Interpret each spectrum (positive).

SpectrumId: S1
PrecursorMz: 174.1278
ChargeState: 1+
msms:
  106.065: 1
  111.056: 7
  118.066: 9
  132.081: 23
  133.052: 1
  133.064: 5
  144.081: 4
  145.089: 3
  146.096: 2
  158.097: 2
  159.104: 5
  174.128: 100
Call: [M+H]+ of C12H15N, probably 2,2,4-Trimethyl-1,2-dihydroquinoline, CC1=CC(C)(C)Nc2ccccc21. Likely class: Quinolines and derivatives. Retention time: 11.5 min.
Assigned peaks: 174.128 C12H16N+ (precursor); 159.104 C11H13N+•; 158.097 C11H12N+ (CH4 lost); 146.096 C10H12N+ (C2H4 lost); 145.089 C10H11N+•; 144.081 C10H10N+ (C2H6 lost); 132.081 C9H10N+ (C3H6 lost); 118.066 C8H8N+ (C4H8 lost); 106.065 C7H8N+ (C5H8 lost)
Possible structures for C12H15N [M+H]+ (probability): 0.84 2,2,4-Trimethyl-1,2-dihydroquinoline, CC1=CC(C)(C)Nc2ccccc21; 0.16 other

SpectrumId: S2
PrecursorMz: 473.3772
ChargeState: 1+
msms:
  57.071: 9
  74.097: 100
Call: Formula candidates: C26H53N2O3S+ (score 0.18, explains 57%). Low-mass fragments fit 74.097 C4H12N+. Retention time: 11.6 min.

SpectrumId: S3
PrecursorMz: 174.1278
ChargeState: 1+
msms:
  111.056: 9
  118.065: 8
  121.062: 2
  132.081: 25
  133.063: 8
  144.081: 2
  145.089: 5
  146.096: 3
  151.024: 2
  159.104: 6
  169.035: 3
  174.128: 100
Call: [M+H]+ of C12H15N, probably 2,2,4-Trimethyl-1,2-dihydroquinoline, CC1=CC(C)(C)Nc2ccccc21. Likely class: Quinolines and derivatives. Retention time: 11.6 min.
Assigned peaks: 174.128 C12H16N+ (precursor); 159.104 C11H13N+•; 146.096 C10H12N+ (C2H4 lost); 145.089 C10H11N+•; 144.081 C10H10N+ (C2H6 lost); 132.081 C9H10N+ (C3H6 lost); 118.065 C8H8N+ (C4H8 lost)
Possible structures for C12H15N [M+H]+ (probability): 0.84 2,2,4-Trimethyl-1,2-dihydroquinoline, CC1=CC(C)(C)Nc2ccccc21; 0.16 other

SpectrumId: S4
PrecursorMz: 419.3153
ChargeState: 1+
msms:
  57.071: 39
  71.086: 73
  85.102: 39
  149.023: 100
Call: Ion C26H43O4+, likely [M+H]+ of C26H42O4; structure open. Likely class: Benzene and substituted derivatives. Retention time: 11.8 min.
Assigned peaks: 149.023 C8H5O3+; 85.102 C6H13+; 71.086 C5H11+; 57.071 C4H9+
Possible structures for C26H42O4 [M+H]+ (probability): 0.30 Diisononyl phthalate, CC(C)CCCCCCOC(=O)c1ccccc1C(=O)OCCCCCCC(C)C; 0.05 Bis(3,5,5-trimethylhexyl) phthalate, CC(CCOC(=O)c1ccccc1C(=O)OCCC(C)CC(C)(C)C)CC(C)(C)C; 0.03 bis(2,4-dimethylheptyl) benzene-1,2-dicarboxylate, CCCC(C)CC(C)COC(=O)c1ccccc1C(=O)OCC(C)CC(C)CCC; 0.62 other

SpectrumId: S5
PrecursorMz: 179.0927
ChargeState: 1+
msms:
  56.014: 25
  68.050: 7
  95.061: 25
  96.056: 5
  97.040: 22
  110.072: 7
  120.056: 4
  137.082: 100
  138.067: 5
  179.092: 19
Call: Ion C8H11N4O+, likely [M+H]+ of C8H10N4O; structure open. Likely class: Azoles. Retention time: 11.5 min.
Assigned peaks: 179.092 C8H11N4O+ (precursor); 138.067 C6H8N3O+ (C2H3N lost); 137.082 C6H9N4+ (C2H2O lost); 120.056 C6H6N3+ (C2H5NO lost); 110.072 C5H8N3+ (C3H3NO lost); 97.040 C4H5N2O+ (C4H6N2 lost); 96.056 C4H6N3+ (C4H5NO lost); 95.061 C5H7N2+ (C3H4N2O lost); 68.050 C4H6N+ (C4H5N3O lost); 56.014 C2H2NO+ (C6H9N3 lost)
Possible structures for C8H10N4O [M+H]+ (probability): 0.11 5-methyl-3-[(4-methylpyrazol-1-yl)methyl]-1,2,4-oxadiazole, Cc1cnn(Cc2noc(C)n2)c1; 0.05 5-methyl-3-[(5-methylpyrazol-1-yl)methyl]-1,2,4-oxadiazole, Cc1nc(Cn2nccc2C)no1; 0.04 5-methyl-3-[(3-methylpyrazol-1-yl)methyl]-1,2,4-oxadiazole, Cc1ccn(Cc2noc(C)n2)n1; 0.80 other

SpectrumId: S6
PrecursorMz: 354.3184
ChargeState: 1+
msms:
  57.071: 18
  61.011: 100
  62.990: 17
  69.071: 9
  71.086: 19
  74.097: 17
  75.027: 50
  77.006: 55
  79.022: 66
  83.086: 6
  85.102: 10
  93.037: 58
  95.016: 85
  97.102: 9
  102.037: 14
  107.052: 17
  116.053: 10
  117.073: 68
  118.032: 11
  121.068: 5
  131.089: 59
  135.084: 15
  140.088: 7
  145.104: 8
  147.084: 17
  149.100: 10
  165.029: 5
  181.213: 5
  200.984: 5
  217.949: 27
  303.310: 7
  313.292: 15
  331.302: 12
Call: Low-mass fragments fit 97.102 C7H13+, 85.102 C6H13+, 83.086 C6H11+, 74.097 C4H12N+, 71.086 C5H11+. Retention time: 11.4 min.

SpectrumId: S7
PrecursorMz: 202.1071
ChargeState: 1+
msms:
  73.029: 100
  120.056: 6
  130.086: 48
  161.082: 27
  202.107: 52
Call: Ion formula C9H16NO4+; adduct and structure open. Likely class: Carboxylic acids and derivatives. This scan alone may not settle the call. Retention time: 11.4 min.
Assigned peaks: 202.107 C9H16NO4+ (precursor); 130.086 C6H12NO2+ (C3H4O2 lost); 73.029 C3H5O2+ (C6H11NO2 lost)

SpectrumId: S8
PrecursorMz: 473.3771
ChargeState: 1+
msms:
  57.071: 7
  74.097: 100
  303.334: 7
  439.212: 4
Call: Formula candidates: C26H53N2O3S+ (score 0.15, explains 52%). Low-mass fragments fit 74.097 C4H12N+. Retention time: 11.7 min.

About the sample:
Source given for the study: environmental samples
Mass spectrometer: Q Exactive HF
Preparation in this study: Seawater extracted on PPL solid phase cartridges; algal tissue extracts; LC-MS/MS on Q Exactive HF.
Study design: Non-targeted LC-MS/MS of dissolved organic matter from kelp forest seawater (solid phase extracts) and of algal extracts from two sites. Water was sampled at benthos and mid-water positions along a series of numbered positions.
This injection: water position: Benthos; setting: kelp forest site 1; extract: PPL solid phase extraction; material: seawater dissolved organic matter
Study: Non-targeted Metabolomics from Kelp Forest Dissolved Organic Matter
